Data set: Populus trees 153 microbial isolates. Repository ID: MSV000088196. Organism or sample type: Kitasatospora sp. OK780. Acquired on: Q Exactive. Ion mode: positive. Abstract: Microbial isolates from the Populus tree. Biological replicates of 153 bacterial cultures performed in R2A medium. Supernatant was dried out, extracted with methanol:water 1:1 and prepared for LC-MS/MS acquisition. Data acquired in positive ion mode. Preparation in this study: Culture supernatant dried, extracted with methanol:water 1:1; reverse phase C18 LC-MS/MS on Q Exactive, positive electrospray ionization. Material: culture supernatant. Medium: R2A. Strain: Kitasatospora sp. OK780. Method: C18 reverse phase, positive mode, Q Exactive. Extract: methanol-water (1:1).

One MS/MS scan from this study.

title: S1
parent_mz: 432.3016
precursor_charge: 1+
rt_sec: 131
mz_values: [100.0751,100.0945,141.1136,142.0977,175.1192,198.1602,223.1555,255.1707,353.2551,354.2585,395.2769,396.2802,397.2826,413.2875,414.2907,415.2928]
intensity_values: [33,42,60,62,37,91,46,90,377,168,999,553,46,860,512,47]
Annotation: Precursor loses H2O to 414.2907, 2 H2O to 396.2802. Low-mass fragments fit 142.0977 C6H12N3O+, 141.1136 C6H13N4+. Formula: undetermined. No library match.
